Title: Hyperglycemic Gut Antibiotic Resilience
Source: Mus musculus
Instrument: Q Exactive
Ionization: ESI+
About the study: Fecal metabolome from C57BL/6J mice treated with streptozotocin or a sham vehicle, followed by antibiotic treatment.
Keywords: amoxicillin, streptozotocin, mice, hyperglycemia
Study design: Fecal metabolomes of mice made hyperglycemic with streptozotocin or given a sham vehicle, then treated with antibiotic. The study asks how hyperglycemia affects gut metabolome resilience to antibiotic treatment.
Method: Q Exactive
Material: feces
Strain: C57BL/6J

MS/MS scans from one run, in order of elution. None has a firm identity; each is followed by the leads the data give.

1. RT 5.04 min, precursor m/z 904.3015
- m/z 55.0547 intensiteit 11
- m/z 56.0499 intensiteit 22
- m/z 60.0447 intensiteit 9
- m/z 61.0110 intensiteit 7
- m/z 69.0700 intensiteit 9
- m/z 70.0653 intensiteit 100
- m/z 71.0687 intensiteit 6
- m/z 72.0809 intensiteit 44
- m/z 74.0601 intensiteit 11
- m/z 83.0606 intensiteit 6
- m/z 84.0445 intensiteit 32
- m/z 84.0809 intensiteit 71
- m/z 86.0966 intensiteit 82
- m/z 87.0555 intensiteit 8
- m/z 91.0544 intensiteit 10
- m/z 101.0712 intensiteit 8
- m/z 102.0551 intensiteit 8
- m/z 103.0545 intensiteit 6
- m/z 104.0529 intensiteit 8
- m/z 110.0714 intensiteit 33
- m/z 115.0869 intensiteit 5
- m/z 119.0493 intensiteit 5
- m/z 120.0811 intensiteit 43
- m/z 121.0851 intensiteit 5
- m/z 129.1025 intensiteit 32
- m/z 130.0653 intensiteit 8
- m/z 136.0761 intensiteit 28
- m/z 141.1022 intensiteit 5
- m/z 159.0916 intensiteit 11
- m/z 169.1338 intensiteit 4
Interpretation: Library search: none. No confident formula. Small ions: 159.0916 C10H11N2+, 130.0653 C9H8N+, 120.0811 C8H10N+, 115.0869 C5H11N2O+, 103.0545 C8H7+, 102.0551 C4H8NO2+, 101.0712 C4H9N2O+, 91.0544 C7H7+, 87.0555 C3H7N2O+, 86.0966 C5H12N+, 84.0809 C5H10N+, 84.0445 C4H6NO+, 83.0606 C4H7N2+, 74.0601 C3H8NO+, 72.0809 C4H10N+, 70.0653 C4H8N+, 69.0700 C5H9+, 60.0447 C2H6NO+, 56.0499 C3H6N+, 55.0547 C4H7+. Commonly read as 120.0811 (phenylalanine immonium), 86.0966 (leucine or isoleucine immonium), 84.0809 (lysine or pipecolate immonium), though other structures fit.

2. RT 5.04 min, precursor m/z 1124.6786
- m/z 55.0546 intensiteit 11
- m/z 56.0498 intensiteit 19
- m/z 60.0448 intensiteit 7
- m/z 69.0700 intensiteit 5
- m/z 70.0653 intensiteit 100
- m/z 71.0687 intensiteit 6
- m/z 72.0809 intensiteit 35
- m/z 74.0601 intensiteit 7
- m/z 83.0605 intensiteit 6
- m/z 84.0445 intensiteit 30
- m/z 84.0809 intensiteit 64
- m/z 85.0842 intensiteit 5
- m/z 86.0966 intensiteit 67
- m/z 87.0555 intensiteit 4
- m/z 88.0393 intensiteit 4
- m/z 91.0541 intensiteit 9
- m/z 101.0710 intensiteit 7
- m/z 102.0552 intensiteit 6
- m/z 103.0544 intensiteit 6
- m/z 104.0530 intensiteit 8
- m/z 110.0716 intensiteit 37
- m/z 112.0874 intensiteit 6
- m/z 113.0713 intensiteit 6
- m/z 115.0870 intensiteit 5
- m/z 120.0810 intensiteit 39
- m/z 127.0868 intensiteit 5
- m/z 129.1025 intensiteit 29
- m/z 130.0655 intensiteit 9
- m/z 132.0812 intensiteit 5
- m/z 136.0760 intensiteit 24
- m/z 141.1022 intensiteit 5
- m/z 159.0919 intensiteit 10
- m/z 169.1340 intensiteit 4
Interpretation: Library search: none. No confident formula. Small ions: 159.0919 C10H11N2+, 130.0655 C9H8N+, 120.0810 C8H10N+, 115.0870 C5H11N2O+, 113.0713 C5H9N2O+, 103.0544 C8H7+, 102.0552 C4H8NO2+, 101.0710 C4H9N2O+, 91.0541 C7H7+, 86.0966 C5H12N+, 84.0809 C5H10N+, 84.0445 C4H6NO+, 83.0605 C4H7N2+, 74.0601 C3H8NO+, 72.0809 C4H10N+, 70.0653 C4H8N+, 69.0700 C5H9+, 60.0448 C2H6NO+, 56.0498 C3H6N+, 55.0546 C4H7+. Commonly read as 120.0810 (phenylalanine immonium), 86.0966 (leucine or isoleucine immonium), 84.0809 (lysine or pipecolate immonium), though other structures fit.

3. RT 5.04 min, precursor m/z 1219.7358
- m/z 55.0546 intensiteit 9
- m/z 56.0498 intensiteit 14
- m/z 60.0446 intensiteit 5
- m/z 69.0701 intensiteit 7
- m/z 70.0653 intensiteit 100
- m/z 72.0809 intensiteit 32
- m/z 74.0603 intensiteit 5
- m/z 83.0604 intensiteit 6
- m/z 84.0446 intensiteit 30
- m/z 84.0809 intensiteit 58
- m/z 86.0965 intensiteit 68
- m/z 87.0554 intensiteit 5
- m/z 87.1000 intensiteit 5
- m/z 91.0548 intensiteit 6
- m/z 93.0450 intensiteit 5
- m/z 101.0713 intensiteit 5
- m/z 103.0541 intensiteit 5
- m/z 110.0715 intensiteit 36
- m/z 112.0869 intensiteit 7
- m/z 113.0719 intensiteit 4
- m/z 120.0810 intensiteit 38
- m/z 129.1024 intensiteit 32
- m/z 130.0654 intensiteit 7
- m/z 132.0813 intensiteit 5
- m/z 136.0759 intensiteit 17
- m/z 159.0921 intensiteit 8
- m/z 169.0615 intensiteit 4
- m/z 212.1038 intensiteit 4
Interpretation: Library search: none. No confident formula. Small ions: 159.0921 C10H11N2+, 130.0654 C9H8N+, 120.0810 C8H10N+, 101.0713 C4H9N2O+, 91.0548 C7H7+, 87.0554 C3H7N2O+, 86.0965 C5H12N+, 84.0809 C5H10N+, 84.0446 C4H6NO+, 83.0604 C4H7N2+, 72.0809 C4H10N+, 70.0653 C4H8N+, 69.0701 C5H9+, 56.0498 C3H6N+, 55.0546 C4H7+. Commonly read as 120.0810 (phenylalanine immonium), 86.0965 (leucine or isoleucine immonium), 84.0809 (lysine or pipecolate immonium), though other structures fit.

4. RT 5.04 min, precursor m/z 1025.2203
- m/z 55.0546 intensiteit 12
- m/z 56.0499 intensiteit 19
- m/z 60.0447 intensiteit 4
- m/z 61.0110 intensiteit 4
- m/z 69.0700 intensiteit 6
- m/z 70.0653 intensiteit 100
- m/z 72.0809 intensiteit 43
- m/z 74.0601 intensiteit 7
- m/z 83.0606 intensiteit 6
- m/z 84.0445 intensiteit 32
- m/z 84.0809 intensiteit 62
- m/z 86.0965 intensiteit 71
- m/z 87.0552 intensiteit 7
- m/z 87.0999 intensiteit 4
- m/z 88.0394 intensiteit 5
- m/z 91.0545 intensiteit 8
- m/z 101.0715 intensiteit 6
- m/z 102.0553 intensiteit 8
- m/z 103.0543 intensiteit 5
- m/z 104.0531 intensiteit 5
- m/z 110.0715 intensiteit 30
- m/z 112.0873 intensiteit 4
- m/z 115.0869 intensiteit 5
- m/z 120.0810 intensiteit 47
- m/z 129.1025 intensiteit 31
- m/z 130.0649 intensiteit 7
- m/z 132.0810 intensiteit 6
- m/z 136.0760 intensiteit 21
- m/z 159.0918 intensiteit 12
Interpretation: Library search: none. No confident formula. Small ions: 159.0918 C10H11N2+, 132.0810 C9H10N+, 130.0649 C9H8N+, 120.0810 C8H10N+, 115.0869 C5H11N2O+, 102.0553 C4H8NO2+, 101.0715 C4H9N2O+, 91.0545 C7H7+, 87.0552 C3H7N2O+, 86.0965 C5H12N+, 84.0809 C5H10N+, 84.0445 C4H6NO+, 83.0606 C4H7N2+, 74.0601 C3H8NO+, 72.0809 C4H10N+, 70.0653 C4H8N+, 69.0700 C5H9+, 56.0499 C3H6N+, 55.0546 C4H7+. Commonly read as 120.0810 (phenylalanine immonium), 86.0965 (leucine or isoleucine immonium), 84.0809 (lysine or pipecolate immonium), though other structures fit.

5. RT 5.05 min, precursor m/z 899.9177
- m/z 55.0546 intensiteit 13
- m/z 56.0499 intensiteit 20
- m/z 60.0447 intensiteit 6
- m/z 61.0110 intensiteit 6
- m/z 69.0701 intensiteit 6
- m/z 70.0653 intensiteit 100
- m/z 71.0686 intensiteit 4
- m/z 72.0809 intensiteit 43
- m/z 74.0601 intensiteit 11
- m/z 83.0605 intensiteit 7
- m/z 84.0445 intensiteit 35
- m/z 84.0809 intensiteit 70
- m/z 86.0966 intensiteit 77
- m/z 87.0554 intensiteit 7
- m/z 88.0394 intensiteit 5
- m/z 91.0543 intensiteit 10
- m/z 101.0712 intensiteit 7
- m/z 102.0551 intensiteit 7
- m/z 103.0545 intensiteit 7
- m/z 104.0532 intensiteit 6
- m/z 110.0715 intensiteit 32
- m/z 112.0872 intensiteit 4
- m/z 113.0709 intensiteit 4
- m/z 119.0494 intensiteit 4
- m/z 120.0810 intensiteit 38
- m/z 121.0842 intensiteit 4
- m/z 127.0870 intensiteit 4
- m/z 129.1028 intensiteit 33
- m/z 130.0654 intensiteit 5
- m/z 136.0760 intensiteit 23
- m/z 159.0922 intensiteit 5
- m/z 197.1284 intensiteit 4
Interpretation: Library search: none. No confident formula. Small ions: 130.0654 C9H8N+, 129.1028 C6H13N2O+, 120.0810 C8H10N+, 103.0545 C8H7+, 102.0551 C4H8NO2+, 101.0712 C4H9N2O+, 91.0543 C7H7+, 88.0394 C3H6NO2+, 87.0554 C3H7N2O+, 86.0966 C5H12N+, 84.0809 C5H10N+, 84.0445 C4H6NO+, 83.0605 C4H7N2+, 74.0601 C3H8NO+, 72.0809 C4H10N+, 70.0653 C4H8N+, 69.0701 C5H9+, 60.0447 C2H6NO+, 56.0499 C3H6N+, 55.0546 C4H7+. Commonly read as 120.0810 (phenylalanine immonium), 86.0966 (leucine or isoleucine immonium), 84.0809 (lysine or pipecolate immonium), though other structures fit.

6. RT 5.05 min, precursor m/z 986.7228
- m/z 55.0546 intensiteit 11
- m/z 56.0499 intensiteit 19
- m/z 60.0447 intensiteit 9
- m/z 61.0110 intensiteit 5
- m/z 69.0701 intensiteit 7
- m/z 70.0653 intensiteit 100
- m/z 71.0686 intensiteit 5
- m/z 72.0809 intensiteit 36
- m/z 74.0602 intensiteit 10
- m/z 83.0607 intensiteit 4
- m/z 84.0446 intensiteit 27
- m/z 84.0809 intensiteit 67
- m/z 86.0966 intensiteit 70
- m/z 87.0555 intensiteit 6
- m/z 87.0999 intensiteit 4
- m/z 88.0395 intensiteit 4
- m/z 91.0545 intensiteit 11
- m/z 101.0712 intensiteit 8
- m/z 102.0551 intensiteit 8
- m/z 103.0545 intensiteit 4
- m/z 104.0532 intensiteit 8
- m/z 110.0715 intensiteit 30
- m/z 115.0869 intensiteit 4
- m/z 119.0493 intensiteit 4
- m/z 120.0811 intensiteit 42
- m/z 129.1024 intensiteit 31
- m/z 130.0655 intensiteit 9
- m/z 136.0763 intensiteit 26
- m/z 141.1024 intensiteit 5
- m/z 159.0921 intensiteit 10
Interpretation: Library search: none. No confident formula. Small ions: 159.0921 C10H11N2+, 136.0763 C8H10NO+, 130.0655 C9H8N+, 120.0811 C8H10N+, 102.0551 C4H8NO2+, 101.0712 C4H9N2O+, 91.0545 C7H7+, 87.0555 C3H7N2O+, 86.0966 C5H12N+, 84.0809 C5H10N+, 84.0446 C4H6NO+, 74.0602 C3H8NO+, 72.0809 C4H10N+, 70.0653 C4H8N+, 69.0701 C5H9+, 60.0447 C2H6NO+, 56.0499 C3H6N+, 55.0546 C4H7+. Commonly read as 136.0763 (tyrosine immonium), 120.0811 (phenylalanine immonium), 86.0966 (leucine or isoleucine immonium), though other structures fit.

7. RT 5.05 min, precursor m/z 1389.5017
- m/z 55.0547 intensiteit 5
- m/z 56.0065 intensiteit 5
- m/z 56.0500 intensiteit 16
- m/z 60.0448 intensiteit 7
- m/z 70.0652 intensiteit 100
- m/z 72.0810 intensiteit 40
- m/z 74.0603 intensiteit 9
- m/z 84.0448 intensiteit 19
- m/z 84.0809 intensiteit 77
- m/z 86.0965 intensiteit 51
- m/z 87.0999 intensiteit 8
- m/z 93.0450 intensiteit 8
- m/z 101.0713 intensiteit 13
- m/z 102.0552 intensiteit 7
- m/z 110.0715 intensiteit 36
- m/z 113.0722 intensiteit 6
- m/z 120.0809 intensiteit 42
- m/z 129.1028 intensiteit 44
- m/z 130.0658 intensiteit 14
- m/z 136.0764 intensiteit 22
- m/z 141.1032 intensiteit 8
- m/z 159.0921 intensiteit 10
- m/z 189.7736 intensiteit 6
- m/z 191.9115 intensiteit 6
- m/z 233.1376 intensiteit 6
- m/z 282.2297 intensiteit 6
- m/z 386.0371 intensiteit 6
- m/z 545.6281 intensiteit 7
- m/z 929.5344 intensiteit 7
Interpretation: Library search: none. No confident formula. Small ions: 159.0921 C10H11N2+, 141.1032 C7H13N2O+, 136.0764 C8H10NO+, 130.0658 C9H8N+, 129.1028 C6H13N2O+, 120.0809 C8H10N+, 102.0552 C4H8NO2+, 101.0713 C4H9N2O+, 93.0450 C5H5N2+, 86.0965 C5H12N+, 84.0809 C5H10N+, 84.0448 C4H6NO+, 74.0603 C3H8NO+, 72.0810 C4H10N+, 70.0652 C4H8N+, 60.0448 C2H6NO+, 56.0500 C3H6N+, 55.0547 C4H7+. Commonly read as 136.0764 (tyrosine immonium), 120.0809 (phenylalanine immonium), 86.0965 (leucine or isoleucine immonium), though other structures fit.

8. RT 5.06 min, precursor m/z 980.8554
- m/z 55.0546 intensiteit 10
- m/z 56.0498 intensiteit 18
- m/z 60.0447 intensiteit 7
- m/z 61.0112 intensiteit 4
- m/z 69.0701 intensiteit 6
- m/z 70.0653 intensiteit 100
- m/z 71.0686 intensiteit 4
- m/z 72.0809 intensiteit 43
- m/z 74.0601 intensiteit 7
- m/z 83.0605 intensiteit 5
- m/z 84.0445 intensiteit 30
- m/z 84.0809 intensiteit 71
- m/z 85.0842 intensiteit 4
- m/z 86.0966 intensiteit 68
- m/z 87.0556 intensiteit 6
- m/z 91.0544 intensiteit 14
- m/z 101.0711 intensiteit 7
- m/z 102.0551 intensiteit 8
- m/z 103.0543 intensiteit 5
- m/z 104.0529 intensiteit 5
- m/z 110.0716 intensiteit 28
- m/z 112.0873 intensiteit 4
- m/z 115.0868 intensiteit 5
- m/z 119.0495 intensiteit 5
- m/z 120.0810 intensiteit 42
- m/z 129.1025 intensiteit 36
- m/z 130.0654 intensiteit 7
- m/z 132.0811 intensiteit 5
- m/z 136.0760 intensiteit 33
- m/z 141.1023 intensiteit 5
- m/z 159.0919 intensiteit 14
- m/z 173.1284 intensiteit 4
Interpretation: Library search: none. No confident formula. Small ions: 159.0919 C10H11N2+, 132.0811 C9H10N+, 130.0654 C9H8N+, 120.0810 C8H10N+, 102.0551 C4H8NO2+, 101.0711 C4H9N2O+, 91.0544 C7H7+, 87.0556 C3H7N2O+, 86.0966 C5H12N+, 84.0809 C5H10N+, 84.0445 C4H6NO+, 74.0601 C3H8NO+, 72.0809 C4H10N+, 70.0653 C4H8N+, 69.0701 C5H9+, 60.0447 C2H6NO+, 56.0498 C3H6N+, 55.0546 C4H7+. Commonly read as 120.0810 (phenylalanine immonium), 86.0966 (leucine or isoleucine immonium), 84.0809 (lysine or pipecolate immonium), though other structures fit.

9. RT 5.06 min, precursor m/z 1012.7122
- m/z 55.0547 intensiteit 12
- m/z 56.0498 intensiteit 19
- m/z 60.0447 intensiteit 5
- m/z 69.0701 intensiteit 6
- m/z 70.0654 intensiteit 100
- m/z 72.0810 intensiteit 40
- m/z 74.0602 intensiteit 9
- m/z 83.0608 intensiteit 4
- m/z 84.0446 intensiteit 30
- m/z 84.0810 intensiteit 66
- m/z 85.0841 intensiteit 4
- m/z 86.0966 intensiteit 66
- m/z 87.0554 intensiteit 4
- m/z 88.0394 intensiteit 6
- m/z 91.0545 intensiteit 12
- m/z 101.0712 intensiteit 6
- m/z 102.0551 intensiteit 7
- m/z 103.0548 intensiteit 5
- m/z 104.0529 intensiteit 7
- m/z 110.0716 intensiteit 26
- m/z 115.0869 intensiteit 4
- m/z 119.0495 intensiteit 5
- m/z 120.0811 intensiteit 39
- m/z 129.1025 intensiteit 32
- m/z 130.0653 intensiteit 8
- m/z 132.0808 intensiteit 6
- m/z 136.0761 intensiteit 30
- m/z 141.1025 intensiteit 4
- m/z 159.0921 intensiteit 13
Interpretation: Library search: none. No confident formula. Small ions: 159.0921 C10H11N2+, 132.0808 C9H10N+, 130.0653 C9H8N+, 120.0811 C8H10N+, 103.0548 C8H7+, 102.0551 C4H8NO2+, 101.0712 C4H9N2O+, 91.0545 C7H7+, 88.0394 C3H6NO2+, 86.0966 C5H12N+, 84.0810 C5H10N+, 84.0446 C4H6NO+, 74.0602 C3H8NO+, 72.0810 C4H10N+, 70.0654 C4H8N+, 69.0701 C5H9+, 60.0447 C2H6NO+, 56.0498 C3H6N+, 55.0547 C4H7+. Commonly read as 120.0811 (phenylalanine immonium), 86.0966 (leucine or isoleucine immonium), 84.0810 (lysine or pipecolate immonium), though other structures fit.

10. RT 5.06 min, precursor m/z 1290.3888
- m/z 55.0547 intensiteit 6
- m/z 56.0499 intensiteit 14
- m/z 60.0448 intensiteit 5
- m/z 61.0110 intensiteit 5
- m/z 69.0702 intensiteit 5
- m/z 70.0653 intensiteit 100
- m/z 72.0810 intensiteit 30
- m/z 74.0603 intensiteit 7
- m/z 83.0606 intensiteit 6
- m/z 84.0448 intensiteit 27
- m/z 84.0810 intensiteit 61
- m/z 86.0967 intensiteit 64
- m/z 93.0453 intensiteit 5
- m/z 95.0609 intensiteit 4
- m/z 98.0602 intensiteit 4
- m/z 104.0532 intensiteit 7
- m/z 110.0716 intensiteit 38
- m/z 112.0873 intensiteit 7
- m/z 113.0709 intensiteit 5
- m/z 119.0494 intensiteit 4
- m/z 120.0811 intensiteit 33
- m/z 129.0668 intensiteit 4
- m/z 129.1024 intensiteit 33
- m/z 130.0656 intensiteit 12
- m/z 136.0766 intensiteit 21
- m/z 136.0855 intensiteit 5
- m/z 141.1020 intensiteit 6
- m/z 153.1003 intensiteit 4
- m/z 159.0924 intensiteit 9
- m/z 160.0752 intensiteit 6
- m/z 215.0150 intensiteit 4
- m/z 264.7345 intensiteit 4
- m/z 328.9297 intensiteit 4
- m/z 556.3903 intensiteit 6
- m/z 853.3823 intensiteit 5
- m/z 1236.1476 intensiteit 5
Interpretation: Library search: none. No confident formula. Small ions: 136.0766 C8H10NO+, 130.0656 C9H8N+, 120.0811 C8H10N+, 86.0967 C5H12N+, 84.0810 C5H10N+, 84.0448 C4H6NO+, 83.0606 C4H7N2+, 74.0603 C3H8NO+, 72.0810 C4H10N+, 70.0653 C4H8N+, 60.0448 C2H6NO+, 56.0499 C3H6N+, 55.0547 C4H7+. Commonly read as 136.0766 (tyrosine immonium), 120.0811 (phenylalanine immonium), 86.0967 (leucine or isoleucine immonium), though other structures fit.

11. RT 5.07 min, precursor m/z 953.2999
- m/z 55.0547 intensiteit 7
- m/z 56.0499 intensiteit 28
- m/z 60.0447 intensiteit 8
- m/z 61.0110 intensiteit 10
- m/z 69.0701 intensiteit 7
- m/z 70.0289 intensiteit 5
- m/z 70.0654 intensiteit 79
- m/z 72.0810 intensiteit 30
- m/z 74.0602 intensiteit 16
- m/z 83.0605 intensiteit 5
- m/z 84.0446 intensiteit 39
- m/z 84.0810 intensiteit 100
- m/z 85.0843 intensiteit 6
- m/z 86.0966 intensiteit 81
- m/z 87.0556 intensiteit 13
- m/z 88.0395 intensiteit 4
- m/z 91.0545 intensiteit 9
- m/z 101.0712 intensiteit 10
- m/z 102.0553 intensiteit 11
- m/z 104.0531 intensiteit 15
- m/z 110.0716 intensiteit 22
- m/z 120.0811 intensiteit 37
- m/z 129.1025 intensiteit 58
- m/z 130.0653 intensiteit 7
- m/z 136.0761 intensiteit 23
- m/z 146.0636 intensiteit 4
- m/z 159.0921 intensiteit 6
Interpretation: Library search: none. No confident formula. Small ions: 159.0921 C10H11N2+, 130.0653 C9H8N+, 120.0811 C8H10N+, 102.0553 C4H8NO2+, 101.0712 C4H9N2O+, 91.0545 C7H7+, 87.0556 C3H7N2O+, 86.0966 C5H12N+, 84.0810 C5H10N+, 84.0446 C4H6NO+, 74.0602 C3H8NO+, 72.0810 C4H10N+, 70.0654 C4H8N+, 70.0289 C3H4NO+, 69.0701 C5H9+, 60.0447 C2H6NO+, 56.0499 C3H6N+, 55.0547 C4H7+. Commonly read as 120.0811 (phenylalanine immonium), 86.0966 (leucine or isoleucine immonium), 84.0810 (lysine or pipecolate immonium), though other structures fit.

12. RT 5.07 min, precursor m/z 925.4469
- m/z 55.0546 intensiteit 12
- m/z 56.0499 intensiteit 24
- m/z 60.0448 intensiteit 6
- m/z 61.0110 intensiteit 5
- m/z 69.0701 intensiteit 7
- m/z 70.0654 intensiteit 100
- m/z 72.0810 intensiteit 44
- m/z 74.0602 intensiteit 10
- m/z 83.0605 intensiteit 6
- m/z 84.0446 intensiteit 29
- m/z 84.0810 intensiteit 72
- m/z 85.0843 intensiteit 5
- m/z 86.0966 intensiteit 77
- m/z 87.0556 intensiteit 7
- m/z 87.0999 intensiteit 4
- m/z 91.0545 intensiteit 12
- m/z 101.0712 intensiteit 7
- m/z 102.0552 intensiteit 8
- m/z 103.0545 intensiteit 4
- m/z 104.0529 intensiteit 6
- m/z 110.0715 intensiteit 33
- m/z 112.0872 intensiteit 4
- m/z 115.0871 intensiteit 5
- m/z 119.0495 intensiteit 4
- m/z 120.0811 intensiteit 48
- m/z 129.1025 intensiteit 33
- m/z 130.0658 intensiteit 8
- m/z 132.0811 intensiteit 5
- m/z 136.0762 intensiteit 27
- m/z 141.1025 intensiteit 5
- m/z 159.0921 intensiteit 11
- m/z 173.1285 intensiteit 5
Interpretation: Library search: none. No confident formula. Small ions: 159.0921 C10H11N2+, 136.0762 C8H10NO+, 130.0658 C9H8N+, 120.0811 C8H10N+, 102.0552 C4H8NO2+, 101.0712 C4H9N2O+, 91.0545 C7H7+, 87.0556 C3H7N2O+, 86.0966 C5H12N+, 84.0810 C5H10N+, 84.0446 C4H6NO+, 83.0605 C4H7N2+, 74.0602 C3H8NO+, 72.0810 C4H10N+, 70.0654 C4H8N+, 69.0701 C5H9+, 60.0448 C2H6NO+, 56.0499 C3H6N+, 55.0546 C4H7+. Commonly read as 136.0762 (tyrosine immonium), 120.0811 (phenylalanine immonium), 86.0966 (leucine or isoleucine immonium), though other structures fit.

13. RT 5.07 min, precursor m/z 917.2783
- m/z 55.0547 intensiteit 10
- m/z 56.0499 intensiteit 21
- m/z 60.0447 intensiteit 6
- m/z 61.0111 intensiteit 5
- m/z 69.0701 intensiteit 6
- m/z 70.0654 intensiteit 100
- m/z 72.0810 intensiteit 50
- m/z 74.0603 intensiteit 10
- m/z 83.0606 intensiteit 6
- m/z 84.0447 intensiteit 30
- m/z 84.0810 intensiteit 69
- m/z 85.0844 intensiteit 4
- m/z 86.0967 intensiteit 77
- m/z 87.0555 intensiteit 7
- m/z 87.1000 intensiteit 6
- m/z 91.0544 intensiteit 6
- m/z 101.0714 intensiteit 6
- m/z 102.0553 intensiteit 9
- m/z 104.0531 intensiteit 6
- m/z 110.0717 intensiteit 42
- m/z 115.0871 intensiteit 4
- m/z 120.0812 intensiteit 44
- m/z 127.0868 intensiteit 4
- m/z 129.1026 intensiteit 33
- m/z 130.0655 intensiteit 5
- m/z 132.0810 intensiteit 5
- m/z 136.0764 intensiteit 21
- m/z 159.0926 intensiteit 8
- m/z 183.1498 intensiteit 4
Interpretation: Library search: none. No confident formula. Small ions: 136.0764 C8H10NO+, 120.0812 C8H10N+, 102.0553 C4H8NO2+, 101.0714 C4H9N2O+, 91.0544 C7H7+, 87.0555 C3H7N2O+, 86.0967 C5H12N+, 84.0810 C5H10N+, 84.0447 C4H6NO+, 83.0606 C4H7N2+, 74.0603 C3H8NO+, 72.0810 C4H10N+, 70.0654 C4H8N+, 69.0701 C5H9+, 60.0447 C2H6NO+, 56.0499 C3H6N+, 55.0547 C4H7+. Commonly read as 136.0764 (tyrosine immonium), 120.0812 (phenylalanine immonium), 86.0967 (leucine or isoleucine immonium), though other structures fit.

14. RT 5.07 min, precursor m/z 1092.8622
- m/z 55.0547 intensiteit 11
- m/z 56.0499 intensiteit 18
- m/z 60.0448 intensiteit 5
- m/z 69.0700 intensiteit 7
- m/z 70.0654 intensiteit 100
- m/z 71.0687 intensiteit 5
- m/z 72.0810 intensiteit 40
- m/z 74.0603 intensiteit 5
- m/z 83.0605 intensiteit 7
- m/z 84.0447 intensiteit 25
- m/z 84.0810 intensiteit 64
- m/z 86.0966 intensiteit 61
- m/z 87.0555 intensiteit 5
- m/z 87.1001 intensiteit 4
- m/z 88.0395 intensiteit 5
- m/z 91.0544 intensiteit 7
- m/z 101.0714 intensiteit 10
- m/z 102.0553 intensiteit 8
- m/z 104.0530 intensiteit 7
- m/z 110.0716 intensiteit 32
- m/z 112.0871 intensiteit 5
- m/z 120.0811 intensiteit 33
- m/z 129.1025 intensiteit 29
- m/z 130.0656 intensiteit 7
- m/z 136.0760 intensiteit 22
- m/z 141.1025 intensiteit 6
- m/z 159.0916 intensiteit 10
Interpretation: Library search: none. No confident formula. Small ions: 159.0916 C10H11N2+, 130.0656 C9H8N+, 120.0811 C8H10N+, 102.0553 C4H8NO2+, 101.0714 C4H9N2O+, 91.0544 C7H7+, 86.0966 C5H12N+, 84.0810 C5H10N+, 84.0447 C4H6NO+, 83.0605 C4H7N2+, 74.0603 C3H8NO+, 72.0810 C4H10N+, 70.0654 C4H8N+, 69.0700 C5H9+, 60.0448 C2H6NO+, 56.0499 C3H6N+, 55.0547 C4H7+. Commonly read as 120.0811 (phenylalanine immonium), 86.0966 (leucine or isoleucine immonium), 84.0810 (lysine or pipecolate immonium), though other structures fit.

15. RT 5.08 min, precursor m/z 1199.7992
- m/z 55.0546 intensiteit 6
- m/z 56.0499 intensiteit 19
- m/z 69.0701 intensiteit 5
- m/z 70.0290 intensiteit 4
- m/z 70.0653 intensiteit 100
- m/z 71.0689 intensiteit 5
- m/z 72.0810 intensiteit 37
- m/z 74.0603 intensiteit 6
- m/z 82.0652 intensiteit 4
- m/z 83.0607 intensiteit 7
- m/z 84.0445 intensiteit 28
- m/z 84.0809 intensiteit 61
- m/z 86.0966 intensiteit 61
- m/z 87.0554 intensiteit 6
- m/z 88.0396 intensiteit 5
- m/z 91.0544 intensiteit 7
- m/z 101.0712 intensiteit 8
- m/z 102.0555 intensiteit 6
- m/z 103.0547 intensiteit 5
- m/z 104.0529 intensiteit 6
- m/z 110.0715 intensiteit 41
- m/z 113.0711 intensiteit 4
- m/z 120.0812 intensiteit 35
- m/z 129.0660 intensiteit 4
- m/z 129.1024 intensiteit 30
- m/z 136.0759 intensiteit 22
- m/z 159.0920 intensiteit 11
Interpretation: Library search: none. No confident formula. Small ions: 159.0920 C10H11N2+, 120.0812 C8H10N+, 103.0547 C8H7+, 102.0555 C4H8NO2+, 101.0712 C4H9N2O+, 91.0544 C7H7+, 88.0396 C3H6NO2+, 87.0554 C3H7N2O+, 86.0966 C5H12N+, 84.0809 C5H10N+, 84.0445 C4H6NO+, 83.0607 C4H7N2+, 74.0603 C3H8NO+, 72.0810 C4H10N+, 70.0653 C4H8N+, 69.0701 C5H9+, 56.0499 C3H6N+, 55.0546 C4H7+. Commonly read as 120.0812 (phenylalanine immonium), 86.0966 (leucine or isoleucine immonium), 84.0809 (lysine or pipecolate immonium), though other structures fit.

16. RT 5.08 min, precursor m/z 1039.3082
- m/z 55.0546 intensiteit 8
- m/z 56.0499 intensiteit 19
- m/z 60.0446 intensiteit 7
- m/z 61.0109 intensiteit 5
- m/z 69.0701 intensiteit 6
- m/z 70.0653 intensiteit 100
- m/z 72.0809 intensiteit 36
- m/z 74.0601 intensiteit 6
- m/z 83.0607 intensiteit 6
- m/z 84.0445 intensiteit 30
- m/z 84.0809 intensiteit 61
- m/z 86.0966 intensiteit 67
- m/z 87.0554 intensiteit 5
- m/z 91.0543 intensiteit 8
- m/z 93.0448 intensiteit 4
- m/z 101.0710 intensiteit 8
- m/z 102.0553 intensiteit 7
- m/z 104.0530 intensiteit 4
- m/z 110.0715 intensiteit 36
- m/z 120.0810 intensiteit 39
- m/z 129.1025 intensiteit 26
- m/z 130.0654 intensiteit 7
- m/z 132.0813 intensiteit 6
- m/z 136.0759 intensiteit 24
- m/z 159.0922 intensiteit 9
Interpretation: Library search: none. No confident formula. Small ions: 159.0922 C10H11N2+, 132.0813 C9H10N+, 130.0654 C9H8N+, 120.0810 C8H10N+, 102.0553 C4H8NO2+, 101.0710 C4H9N2O+, 91.0543 C7H7+, 86.0966 C5H12N+, 84.0809 C5H10N+, 84.0445 C4H6NO+, 83.0607 C4H7N2+, 74.0601 C3H8NO+, 72.0809 C4H10N+, 70.0653 C4H8N+, 69.0701 C5H9+, 60.0446 C2H6NO+, 56.0499 C3H6N+, 55.0546 C4H7+. Commonly read as 120.0810 (phenylalanine immonium), 86.0966 (leucine or isoleucine immonium), 84.0809 (lysine or pipecolate immonium), though other structures fit.
